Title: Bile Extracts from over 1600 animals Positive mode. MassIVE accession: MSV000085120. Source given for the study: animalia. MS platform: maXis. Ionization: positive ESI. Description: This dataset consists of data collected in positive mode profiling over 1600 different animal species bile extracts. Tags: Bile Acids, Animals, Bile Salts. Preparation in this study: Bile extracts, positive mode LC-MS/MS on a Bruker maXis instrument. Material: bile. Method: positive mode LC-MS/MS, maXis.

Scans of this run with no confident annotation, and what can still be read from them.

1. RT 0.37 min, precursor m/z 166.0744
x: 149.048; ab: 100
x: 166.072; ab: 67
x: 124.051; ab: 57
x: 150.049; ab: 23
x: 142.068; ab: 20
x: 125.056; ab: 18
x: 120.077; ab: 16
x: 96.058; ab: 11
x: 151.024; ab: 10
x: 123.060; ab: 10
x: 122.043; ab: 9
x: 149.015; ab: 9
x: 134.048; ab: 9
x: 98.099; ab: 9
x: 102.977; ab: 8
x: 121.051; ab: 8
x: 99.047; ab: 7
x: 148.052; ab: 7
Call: Likely siloxane background ion.

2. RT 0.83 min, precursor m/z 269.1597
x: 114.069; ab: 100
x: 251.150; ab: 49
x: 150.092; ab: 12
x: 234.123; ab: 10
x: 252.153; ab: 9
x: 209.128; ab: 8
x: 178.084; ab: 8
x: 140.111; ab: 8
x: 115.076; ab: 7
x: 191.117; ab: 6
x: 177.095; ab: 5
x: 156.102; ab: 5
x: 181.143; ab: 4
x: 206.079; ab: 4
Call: Mass differences fit H2O to 251.150. By mass alone: 150.092 C9H12NO+, 115.076 C6H11O2+.

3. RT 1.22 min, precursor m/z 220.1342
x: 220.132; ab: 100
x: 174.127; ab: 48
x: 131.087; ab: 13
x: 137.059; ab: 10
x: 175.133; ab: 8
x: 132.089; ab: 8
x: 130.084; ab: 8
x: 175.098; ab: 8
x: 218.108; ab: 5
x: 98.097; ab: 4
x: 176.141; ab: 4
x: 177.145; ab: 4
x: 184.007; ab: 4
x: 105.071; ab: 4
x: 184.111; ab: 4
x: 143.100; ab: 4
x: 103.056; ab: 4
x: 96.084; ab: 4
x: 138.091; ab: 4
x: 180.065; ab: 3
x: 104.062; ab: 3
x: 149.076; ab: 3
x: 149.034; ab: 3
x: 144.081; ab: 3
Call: By mass alone: 144.081 C10H10N+, 105.071 C8H9+, 98.097 C6H12N+.

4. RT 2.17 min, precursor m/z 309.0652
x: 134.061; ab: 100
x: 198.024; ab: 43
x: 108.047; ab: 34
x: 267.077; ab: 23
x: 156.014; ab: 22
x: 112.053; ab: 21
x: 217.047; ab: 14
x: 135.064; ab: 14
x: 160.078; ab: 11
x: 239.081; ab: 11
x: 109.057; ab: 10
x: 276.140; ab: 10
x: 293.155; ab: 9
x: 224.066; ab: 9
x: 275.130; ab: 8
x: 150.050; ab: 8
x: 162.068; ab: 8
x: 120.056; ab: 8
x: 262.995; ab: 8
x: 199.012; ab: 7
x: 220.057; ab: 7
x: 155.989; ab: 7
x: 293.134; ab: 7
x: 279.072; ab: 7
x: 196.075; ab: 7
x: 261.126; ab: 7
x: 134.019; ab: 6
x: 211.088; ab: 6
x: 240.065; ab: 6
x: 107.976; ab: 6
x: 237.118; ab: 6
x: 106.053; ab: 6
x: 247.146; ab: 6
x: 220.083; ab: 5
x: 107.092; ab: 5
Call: The ion is C12H13N4O4S+. This scan alone may not settle the call.

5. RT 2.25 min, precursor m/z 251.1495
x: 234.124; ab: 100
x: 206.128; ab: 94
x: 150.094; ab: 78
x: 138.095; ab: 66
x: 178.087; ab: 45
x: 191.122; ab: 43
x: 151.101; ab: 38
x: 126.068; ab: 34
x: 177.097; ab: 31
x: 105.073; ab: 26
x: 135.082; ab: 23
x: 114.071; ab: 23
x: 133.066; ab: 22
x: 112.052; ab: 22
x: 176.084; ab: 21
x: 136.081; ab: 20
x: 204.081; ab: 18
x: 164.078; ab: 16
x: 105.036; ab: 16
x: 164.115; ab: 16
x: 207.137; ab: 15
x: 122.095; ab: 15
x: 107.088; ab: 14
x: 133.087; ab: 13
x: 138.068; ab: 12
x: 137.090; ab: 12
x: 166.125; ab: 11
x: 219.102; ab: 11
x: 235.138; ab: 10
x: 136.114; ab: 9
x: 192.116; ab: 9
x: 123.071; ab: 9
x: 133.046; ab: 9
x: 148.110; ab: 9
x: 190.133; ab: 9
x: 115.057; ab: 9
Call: Mass differences fit NH3 to 234.124. By mass alone: 133.087 C6H13O3+.

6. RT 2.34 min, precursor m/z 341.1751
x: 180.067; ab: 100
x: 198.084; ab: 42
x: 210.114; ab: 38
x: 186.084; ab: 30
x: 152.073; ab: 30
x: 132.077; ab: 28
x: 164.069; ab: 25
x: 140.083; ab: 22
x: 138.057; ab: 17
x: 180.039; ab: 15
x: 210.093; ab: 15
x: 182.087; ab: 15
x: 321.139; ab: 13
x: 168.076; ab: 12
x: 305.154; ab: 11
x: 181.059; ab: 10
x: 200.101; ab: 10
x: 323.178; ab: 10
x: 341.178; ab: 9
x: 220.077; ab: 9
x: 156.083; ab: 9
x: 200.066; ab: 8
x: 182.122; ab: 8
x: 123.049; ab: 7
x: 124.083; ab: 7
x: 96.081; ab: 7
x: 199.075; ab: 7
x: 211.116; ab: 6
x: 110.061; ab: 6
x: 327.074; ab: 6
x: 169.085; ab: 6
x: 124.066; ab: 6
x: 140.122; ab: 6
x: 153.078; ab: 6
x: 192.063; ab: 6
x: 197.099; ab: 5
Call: By mass alone: 168.076 C7H10N3O2+, 96.081 C6H10N+.

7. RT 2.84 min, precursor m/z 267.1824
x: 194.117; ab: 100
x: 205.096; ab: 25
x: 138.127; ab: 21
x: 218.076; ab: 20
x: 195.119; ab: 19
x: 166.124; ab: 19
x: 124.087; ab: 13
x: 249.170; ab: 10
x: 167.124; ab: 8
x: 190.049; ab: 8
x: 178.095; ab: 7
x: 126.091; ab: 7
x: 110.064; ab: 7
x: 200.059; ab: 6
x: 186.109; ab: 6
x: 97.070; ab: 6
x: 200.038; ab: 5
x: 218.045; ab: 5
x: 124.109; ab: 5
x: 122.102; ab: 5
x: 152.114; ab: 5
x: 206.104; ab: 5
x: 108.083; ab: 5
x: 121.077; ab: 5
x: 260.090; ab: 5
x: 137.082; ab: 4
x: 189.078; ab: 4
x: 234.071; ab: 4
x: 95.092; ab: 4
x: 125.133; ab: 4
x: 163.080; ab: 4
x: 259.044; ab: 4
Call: By mass alone: 166.124 C10H16NO+, 138.127 C9H16N+, 124.087 C6H10N3+.

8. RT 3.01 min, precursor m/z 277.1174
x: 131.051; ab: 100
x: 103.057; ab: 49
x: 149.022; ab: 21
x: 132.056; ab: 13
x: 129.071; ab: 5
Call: C14H17N2O4+; most likely C14H16N2O4 as [M+H]+. No structure assigned. Much of the strong signal is not assigned to this ion.
